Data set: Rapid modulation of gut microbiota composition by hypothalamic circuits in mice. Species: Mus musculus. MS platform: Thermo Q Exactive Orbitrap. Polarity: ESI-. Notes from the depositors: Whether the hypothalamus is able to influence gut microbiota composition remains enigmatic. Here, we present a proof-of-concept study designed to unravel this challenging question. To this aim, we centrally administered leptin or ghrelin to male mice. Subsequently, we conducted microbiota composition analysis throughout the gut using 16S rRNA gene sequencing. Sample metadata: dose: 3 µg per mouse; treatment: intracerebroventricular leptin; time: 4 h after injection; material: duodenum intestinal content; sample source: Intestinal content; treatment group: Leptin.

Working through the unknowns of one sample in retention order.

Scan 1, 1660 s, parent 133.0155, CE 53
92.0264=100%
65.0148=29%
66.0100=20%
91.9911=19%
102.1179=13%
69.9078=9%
Tentative composition C5HN4O-. Much of the strong signal is not assigned to this ion. The spectrum may be mixed.

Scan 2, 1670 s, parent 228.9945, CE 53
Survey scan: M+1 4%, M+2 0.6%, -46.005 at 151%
68.9959=100% [CF3-]
69.9992=35%
113.9905=14%
112.9871=13%
145.9458=4%
50.0158=3%
The ion is C4H3F6O4-. Class: Organooxygen compounds. A better scan would help confirm this.

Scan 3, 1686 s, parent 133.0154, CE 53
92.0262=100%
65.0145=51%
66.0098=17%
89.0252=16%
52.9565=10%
Tentative composition C5HN4O-. Much of the strong signal is not assigned to this ion. The spectrum may be mixed.

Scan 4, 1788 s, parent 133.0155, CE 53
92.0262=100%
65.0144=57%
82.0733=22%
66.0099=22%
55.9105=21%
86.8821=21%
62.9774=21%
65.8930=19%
Tentative composition C5HN4O-. Much of the strong signal is not assigned to this ion. The spectrum may be mixed.

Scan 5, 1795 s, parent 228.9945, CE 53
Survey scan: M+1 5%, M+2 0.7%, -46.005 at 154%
68.9958=100% [CF3-]
91.9903=18%
114.9911=16%
133.0649=14%
195.7975=14%
72.8775=11%
The ion is C4H3F6O4-. Class: Organooxygen compounds. A better scan would help confirm this.

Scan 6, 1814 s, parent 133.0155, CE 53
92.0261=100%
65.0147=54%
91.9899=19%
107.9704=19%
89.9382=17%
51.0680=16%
Tentative composition C5HN4O-. Much of the strong signal is not assigned to this ion. The spectrum may be mixed.

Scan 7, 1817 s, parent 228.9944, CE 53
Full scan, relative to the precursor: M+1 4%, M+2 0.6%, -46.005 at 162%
68.9958=100% [CF3-]
69.9991=31%
112.9869=15%
113.9901=13%
183.9928=7%
91.9897=4%
The ion is C4H3F6O4-. Class: Organooxygen compounds. A better scan would help confirm this.

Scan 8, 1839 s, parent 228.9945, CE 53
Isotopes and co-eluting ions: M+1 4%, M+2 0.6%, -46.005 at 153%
68.9958=100% [CF3-]
69.9992=31%
113.9902=17%
112.9870=17%
183.9923=4%
107.0205=4%
134.9464=4%
101.8783=3%
85.9884=3%
76.9494=3%
Tentative composition C4H3F6O4-. A better scan would help confirm this.

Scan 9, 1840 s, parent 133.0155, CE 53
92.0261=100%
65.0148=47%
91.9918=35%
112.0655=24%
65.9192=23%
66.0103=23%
Tentative composition C5HN4O-. Much of the strong signal is not assigned to this ion. The spectrum may be mixed.

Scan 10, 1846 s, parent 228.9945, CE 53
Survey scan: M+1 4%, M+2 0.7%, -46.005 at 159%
68.9958=100% [CF3-]
91.9944=14%
227.0472=13%
64.0852=10%
Tentative composition C4H3F6O4-. A better scan would help confirm this.

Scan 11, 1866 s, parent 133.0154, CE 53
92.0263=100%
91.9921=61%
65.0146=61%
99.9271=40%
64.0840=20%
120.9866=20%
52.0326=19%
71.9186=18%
Tentative composition C5HN4O-. A better scan would help confirm this. Much of the strong signal is not assigned to this ion. The spectrum may be mixed.

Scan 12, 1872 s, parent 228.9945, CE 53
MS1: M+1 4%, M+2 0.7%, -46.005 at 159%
68.9958=100% [CF3-]
91.9907=14%
86.8860=11%
129.9695=11%
97.1171=10%
66.0466=8%
The ion is C4H3F6O4-. Class: Organooxygen compounds. A better scan would help confirm this.

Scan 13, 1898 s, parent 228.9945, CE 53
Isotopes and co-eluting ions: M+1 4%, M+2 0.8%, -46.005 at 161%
68.9958=100% [CF3-]
91.9899=15%
94.9382=14%
135.1741=13%
87.0782=12%
85.9714=11%
The ion is C4H3F6O4-. Class: Organooxygen compounds. A better scan would help confirm this.

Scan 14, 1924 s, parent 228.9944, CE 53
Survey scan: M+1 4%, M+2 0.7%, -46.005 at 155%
68.9959=100% [CF3-]
91.9911=32%
124.1307=17%
76.0782=14%
68.9896=14%
The ion is C4H3F6O4-. Class: Organooxygen compounds. A better scan would help confirm this.

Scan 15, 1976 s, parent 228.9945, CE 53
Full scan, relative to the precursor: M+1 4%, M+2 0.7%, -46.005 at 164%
68.9958=100% [CF3-]
91.9916=28%
151.0968=16%
96.8839=14%
50.0230=12%
The ion is C4H3F6O4-. Class: Organooxygen compounds. A better scan would help confirm this.
